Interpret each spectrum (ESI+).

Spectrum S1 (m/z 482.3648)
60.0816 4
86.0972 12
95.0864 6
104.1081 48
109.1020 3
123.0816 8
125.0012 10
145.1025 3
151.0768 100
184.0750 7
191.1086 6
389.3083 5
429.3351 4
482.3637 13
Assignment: A weak lead: LPC O-16:0, C24H52NO6P, [M+H]+. Estimated probability 0.55. Eluted at 477 s.
Peaks:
- m/z 482.3637 C24H53NO6P+ (precursor)
- m/z 104.1081 C5H14NO+
- m/z 95.0864 C7H11+
- m/z 86.0972 C5H12N+
- m/z 60.0816 C3H10N+

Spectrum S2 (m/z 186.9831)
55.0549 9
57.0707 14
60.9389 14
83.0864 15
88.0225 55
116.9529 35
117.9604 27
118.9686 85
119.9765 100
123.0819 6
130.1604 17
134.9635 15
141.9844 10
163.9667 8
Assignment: Reads as inorganic or metal-containing ion. Estimated probability 0.80. Eluted at 477 s.

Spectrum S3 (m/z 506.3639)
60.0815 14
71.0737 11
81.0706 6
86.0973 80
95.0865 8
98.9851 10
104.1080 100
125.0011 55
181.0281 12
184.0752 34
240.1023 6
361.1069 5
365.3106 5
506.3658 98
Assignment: Fragments with one fitting formula: 104.1080 C5H14NO+, 95.0865 C7H11+, 86.0973 C5H12N+, 81.0706 C6H9+, 60.0815 C3H10N+. Commonly read as 104.1080 (choline), though other structures fit. Eluted at 478 s.

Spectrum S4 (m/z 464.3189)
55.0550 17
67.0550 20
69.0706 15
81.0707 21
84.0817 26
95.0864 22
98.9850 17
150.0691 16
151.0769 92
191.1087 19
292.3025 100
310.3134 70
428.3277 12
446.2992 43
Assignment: Fragments with one fitting formula: 95.0864 C7H11+, 84.0817 C5H10N+, 81.0707 C6H9+, 69.0706 C5H9+, 67.0550 C5H7+, 55.0550 C4H7+. Commonly read as 84.0817 (lysine or pipecolate immonium), though other structures fit. Eluted at 478 s.

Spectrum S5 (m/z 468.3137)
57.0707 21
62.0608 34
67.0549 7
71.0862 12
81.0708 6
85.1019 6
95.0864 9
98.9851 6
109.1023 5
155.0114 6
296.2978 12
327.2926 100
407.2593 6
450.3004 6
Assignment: A weak lead: FA 20:4 amide of tyrosine, C29H41NO4, [M+H]+. A better scan would help confirm this. Estimated probability 0.51. Eluted at 478 s.
Peaks:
- m/z 450.3004 C29H40NO3+ (H2O lost)
- m/z 407.2593 C27H35O3+ (C2H7NO lost)
- m/z 327.2926 C23H37N+•
- m/z 95.0864 C7H11+
- m/z 85.1019 C6H13+
- m/z 81.0708 C6H9+
- m/z 71.0862 C5H11+
- m/z 67.0549 C5H7+
- m/z 62.0608 C2H8NO+
- m/z 57.0707 C4H9+

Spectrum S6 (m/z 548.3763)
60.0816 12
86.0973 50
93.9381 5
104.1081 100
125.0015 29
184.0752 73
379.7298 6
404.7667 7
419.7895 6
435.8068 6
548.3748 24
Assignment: Fragments with one fitting formula: 104.1081 C5H14NO+, 86.0973 C5H12N+, 60.0816 C3H10N+. Commonly read as 104.1081 (choline), though other structures fit. Eluted at 478 s.

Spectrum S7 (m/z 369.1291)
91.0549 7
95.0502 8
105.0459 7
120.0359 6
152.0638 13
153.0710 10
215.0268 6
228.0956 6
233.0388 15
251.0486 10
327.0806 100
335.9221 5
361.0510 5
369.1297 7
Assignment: Losses from the precursor: C3H6 to 327.0806. Fragments with one fitting formula: 153.0710 C12H9+, 95.0502 C6H7O+, 91.0549 C7H7+. Eluted at 479 s.

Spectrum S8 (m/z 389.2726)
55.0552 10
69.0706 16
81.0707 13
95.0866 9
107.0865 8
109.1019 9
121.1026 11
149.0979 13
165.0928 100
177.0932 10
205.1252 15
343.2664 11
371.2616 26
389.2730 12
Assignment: Losses from the precursor: H2O to 371.2616, CH2O2 to 343.2664. Fragments with one fitting formula: 109.1019 C8H13+, 107.0865 C8H11+, 95.0866 C7H11+, 81.0707 C6H9+, 69.0706 C5H9+, 55.0552 C4H7+. Eluted at 480 s.

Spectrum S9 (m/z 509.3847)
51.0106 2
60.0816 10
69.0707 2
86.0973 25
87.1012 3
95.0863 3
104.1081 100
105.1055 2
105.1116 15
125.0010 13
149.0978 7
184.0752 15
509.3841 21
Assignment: Fragments with one fitting formula: 104.1081 C5H14NO+, 86.0973 C5H12N+, 60.0816 C3H10N+. Commonly read as 104.1081 (choline), though other structures fit. Eluted at 480 s.

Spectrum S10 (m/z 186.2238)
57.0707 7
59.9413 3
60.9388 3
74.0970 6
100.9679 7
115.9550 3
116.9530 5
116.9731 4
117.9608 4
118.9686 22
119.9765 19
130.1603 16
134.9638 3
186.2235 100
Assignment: Losses from the precursor: C4H8 to 130.1603. Fragments with one fitting formula: 74.0970 C4H12N+, 57.0707 C4H9+. Eluted at 481 s.

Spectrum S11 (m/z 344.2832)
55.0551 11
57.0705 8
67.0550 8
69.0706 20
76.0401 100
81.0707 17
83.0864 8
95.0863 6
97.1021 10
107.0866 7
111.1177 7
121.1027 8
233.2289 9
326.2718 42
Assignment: Losses from the precursor: H2O to 326.2718. Fragments with one fitting formula: 111.1177 C8H15+, 107.0866 C8H11+, 97.1021 C7H13+, 95.0863 C7H11+, 83.0864 C6H11+, 81.0707 C6H9+, 76.0401 C2H6NO2+, 69.0706 C5H9+, 67.0550 C5H7+, 57.0705 C4H9+, 55.0551 C4H7+. Eluted at 483 s.

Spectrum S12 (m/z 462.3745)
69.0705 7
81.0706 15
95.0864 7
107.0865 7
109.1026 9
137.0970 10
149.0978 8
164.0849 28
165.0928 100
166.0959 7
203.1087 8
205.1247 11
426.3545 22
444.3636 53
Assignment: Losses from the precursor: H2O to 444.3636, 2 H2O to 426.3545. Fragments with one fitting formula: 137.0970 C9H13O+, 107.0865 C8H11+, 95.0864 C7H11+, 81.0706 C6H9+, 69.0705 C5H9+. Eluted at 484 s.

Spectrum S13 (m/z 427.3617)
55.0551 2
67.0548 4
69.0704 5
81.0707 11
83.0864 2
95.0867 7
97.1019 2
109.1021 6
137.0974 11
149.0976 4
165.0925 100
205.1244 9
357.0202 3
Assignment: Fragments with one fitting formula: 109.1021 C8H13+, 81.0707 C6H9+, 69.0704 C5H9+. Eluted at 485 s.

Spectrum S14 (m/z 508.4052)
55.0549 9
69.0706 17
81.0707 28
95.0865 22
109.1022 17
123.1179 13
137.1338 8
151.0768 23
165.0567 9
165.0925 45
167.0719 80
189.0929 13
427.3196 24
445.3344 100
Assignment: Fragments with one fitting formula: 123.1179 C9H15+, 109.1022 C8H13+, 95.0865 C7H11+, 81.0707 C6H9+, 69.0706 C5H9+, 55.0549 C4H7+. Eluted at 490 s.

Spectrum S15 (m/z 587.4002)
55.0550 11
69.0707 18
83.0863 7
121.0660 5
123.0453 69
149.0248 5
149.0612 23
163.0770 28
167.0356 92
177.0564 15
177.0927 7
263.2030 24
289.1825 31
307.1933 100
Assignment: Fragments with one fitting formula: 83.0863 C6H11+, 69.0707 C5H9+, 55.0550 C4H7+. Eluted at 490 s.

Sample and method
Organism or sample type: Mus musculus
Mass spectrometer: Q Exactive
Title: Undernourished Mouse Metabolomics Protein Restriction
